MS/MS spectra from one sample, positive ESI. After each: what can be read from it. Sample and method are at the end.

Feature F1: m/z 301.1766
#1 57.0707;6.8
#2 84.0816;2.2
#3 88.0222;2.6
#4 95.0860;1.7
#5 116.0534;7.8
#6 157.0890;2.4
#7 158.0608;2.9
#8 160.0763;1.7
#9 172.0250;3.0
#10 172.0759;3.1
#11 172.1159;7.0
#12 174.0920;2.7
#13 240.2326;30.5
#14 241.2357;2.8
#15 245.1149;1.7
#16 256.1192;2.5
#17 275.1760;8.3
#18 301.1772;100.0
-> By mass alone: 95.0860 C7H11+, 84.0816 C5H10N+, 57.0707 C4H9+. Retention time: 22.1 min.

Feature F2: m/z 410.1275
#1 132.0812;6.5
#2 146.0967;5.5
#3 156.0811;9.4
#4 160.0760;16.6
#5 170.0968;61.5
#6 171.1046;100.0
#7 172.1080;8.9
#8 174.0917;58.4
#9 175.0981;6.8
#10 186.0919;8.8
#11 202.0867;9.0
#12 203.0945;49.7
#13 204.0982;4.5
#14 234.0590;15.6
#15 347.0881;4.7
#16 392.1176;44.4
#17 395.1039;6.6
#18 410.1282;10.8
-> Ion formula probably C22H21ClN3O3+. Confidence 0.56. Retention time: 22.1 min.
Fragment ions: 132.0812: C9H10N+ | 146.0967: C10H12N+ | 156.0811: C11H10N+ | 160.0760: C10H10NO+ | 186.0919: C12H12NO+ | 202.0867: C12H12NO2+ | 203.0945: C12H13NO2+• | 392.1176: C22H19ClN3O2+ | 410.1282: precursor

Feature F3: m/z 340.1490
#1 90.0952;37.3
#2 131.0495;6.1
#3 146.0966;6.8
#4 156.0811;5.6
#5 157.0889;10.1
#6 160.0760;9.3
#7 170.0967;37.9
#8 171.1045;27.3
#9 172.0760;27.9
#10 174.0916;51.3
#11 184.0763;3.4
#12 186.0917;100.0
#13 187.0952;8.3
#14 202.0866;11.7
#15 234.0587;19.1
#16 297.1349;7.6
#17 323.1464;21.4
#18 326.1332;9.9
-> By mass alone: 156.0811 C11H10N+, 146.0966 C10H12N+. Formula candidates: C19H22N3OS+ (score 0.13, explains 76%). Retention time: 22.1 min.

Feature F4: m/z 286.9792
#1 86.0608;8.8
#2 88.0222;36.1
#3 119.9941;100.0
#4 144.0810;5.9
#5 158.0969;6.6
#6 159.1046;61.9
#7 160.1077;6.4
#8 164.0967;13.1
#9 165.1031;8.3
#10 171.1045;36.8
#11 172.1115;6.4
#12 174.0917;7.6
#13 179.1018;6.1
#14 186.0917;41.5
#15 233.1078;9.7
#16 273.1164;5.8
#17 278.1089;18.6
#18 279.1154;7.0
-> By mass alone: 86.0608 C4H8NO+. Retention time: 22.1 min.

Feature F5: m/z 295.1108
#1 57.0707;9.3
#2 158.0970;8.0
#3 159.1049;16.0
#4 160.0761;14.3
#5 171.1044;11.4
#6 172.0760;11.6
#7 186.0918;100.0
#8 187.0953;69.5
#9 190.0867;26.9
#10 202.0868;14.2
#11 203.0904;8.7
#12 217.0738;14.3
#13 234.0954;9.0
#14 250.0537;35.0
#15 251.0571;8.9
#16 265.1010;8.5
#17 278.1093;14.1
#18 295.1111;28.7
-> Neutral losses: C2H7N to 250.0537. By mass alone: 158.0970 C11H12N+, 57.0707 C4H9+. Retention time: 22.1 min.

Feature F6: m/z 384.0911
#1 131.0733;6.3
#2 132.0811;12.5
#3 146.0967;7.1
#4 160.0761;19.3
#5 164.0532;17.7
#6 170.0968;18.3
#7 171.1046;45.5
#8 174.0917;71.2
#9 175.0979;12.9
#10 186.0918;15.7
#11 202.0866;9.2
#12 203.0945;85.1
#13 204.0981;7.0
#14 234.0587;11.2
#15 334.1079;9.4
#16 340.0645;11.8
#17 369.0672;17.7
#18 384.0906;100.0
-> Ion formula probably C20H18NO5S+. Another ion of the same compound would help confirm this. Confidence 0.71. Retention time: 22.2 min.
Fragment ions: 132.0811: C9H10N+ | 146.0967: C10H12N+ | 160.0761: C10H10NO+ | 164.0532: C9H10NS+ | 186.0918: C12H12NO+ | 202.0866: C12H12NO2+ | 203.0945: C12H13NO2+• | 234.0587: C12H12NO2S+ | 334.1079: C20H16NO4+ | 340.0645: C18H14NO4S+ | 369.0672: C19H15NO5S+• | 384.0906: precursor

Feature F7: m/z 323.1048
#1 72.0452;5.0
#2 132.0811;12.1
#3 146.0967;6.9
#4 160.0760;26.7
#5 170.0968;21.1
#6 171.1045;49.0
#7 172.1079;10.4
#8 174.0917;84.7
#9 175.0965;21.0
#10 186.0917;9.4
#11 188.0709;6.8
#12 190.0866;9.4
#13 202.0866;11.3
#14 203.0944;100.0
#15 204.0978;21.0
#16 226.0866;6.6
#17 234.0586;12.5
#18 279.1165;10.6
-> Neutral losses: CO2 to 279.1165. By mass alone: 146.0967 C10H12N+, 132.0811 C9H10N+. Retention time: 22.2 min.

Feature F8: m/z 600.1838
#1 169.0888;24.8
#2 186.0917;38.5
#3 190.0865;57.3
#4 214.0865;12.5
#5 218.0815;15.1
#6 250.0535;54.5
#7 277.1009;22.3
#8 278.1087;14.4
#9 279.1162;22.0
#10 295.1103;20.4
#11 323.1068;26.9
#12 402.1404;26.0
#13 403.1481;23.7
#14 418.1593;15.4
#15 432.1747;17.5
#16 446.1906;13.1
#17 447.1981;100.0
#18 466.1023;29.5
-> Unknown. Retention time: 22.2 min.

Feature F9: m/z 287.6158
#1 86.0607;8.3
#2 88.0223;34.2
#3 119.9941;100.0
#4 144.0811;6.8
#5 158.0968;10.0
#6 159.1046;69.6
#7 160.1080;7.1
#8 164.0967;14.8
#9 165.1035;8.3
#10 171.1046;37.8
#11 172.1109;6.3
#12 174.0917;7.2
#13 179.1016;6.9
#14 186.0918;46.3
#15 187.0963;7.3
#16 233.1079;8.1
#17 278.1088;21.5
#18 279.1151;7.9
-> By mass alone: 86.0607 C4H8NO+. Retention time: 22.2 min.

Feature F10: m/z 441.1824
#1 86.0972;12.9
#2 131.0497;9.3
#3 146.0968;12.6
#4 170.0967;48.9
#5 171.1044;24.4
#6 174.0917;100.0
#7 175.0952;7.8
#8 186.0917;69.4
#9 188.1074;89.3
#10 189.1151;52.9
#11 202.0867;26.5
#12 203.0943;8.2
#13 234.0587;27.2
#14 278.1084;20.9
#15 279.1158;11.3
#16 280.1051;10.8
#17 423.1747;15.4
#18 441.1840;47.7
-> Neutral losses: H2O to 423.1747. By mass alone: 146.0968 C10H12N+, 86.0972 C5H12N+. Formula candidates: C17H34N2O7PS+ (score 0.10, explains 94%). Retention time: 22.2 min.

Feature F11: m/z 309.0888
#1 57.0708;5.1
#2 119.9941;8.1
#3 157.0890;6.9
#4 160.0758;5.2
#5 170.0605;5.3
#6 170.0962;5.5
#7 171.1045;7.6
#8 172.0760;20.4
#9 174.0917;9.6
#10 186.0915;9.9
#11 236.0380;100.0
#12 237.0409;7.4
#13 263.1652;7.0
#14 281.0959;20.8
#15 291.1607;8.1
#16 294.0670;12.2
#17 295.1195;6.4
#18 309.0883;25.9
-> Neutral losses: CO to 281.0959. By mass alone: 57.0708 C4H9+. Retention time: 22.2 min.

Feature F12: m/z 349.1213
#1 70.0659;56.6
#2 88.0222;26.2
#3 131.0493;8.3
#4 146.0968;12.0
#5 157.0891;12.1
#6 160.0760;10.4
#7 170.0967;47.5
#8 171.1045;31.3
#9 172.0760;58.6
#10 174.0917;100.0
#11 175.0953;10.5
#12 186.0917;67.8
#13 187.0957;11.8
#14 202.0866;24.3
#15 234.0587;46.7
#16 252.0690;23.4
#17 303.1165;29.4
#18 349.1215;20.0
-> [M+H]+ of C17H20N2O4S; a weak lead is CN(C)c1cccc2c(S(=O)(=O)N3CCCC3C(=O)O)cccc12 or something close to it. Class: Naphthalenes. Confidence 0.52. Retention time: 22.2 min.
Chance of each structure for C17H20N2O4S [M+H]+: 36% CN(C)c1cccc2c(S(=O)(=O)N3CCCC3C(=O)O)cccc12 | 64% none of these
Fragment ions: 70.0659: C4H8N+ | 88.0222: C3H6NS+ | 131.0493: C9H7O+ | 146.0968: C10H12N+ | 157.0891: C11H11N+• | 160.0760: C10H10NO+ | 172.0760: C11H10NO+ | 186.0917: C12H12NO+ | 202.0866: C12H12NO2+ | 234.0587: C12H12NO2S+ | 303.1165: C16H19N2O2S+ | 349.1215: precursor

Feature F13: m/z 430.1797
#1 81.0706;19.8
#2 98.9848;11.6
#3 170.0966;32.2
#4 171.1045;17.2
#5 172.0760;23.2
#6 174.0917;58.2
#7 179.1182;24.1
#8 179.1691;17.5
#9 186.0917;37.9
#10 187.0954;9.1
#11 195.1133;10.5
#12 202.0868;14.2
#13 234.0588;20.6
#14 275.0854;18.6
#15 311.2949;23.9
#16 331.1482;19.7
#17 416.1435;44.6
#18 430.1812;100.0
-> Ion formula probably C20H29N3NaO4S+. Another ion of the same compound would help confirm this. Confidence 0.66. Retention time: 22.2 min.
Fragment ions: 81.0706: C6H9+ | 172.0760: C11H10NO+ | 179.1182: C10H15N2O+ | 186.0917: C12H12NO+ | 195.1133: C10H15N2O2+ | 202.0868: C12H12NO2+ | 234.0588: C12H12NO2S+ | 275.0854: C14H15N2O2S+ | 430.1812: precursor

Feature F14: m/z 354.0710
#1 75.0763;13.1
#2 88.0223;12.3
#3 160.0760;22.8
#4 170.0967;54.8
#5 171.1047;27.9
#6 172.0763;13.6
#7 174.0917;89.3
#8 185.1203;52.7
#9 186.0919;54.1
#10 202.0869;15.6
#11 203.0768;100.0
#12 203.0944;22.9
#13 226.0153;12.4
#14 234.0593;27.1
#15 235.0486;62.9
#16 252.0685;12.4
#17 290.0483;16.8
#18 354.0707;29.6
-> Probably not a sample metabolite as such: calcium adduct ion, CaC17H18N2O2S+. Confidence 0.51. Retention time: 22.2 min.

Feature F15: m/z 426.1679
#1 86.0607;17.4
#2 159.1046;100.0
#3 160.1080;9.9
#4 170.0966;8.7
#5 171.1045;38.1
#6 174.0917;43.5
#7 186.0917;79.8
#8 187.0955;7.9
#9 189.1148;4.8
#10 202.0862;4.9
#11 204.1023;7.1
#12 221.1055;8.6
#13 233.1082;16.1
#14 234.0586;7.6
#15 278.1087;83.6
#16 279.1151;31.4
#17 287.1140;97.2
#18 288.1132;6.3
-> By mass alone: 86.0607 C4H8NO+. Retention time: 22.2 min.

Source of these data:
Source given for the study: environmental samples
Run details: method: amino acid targeted analysis; material: fracking fluid
Project: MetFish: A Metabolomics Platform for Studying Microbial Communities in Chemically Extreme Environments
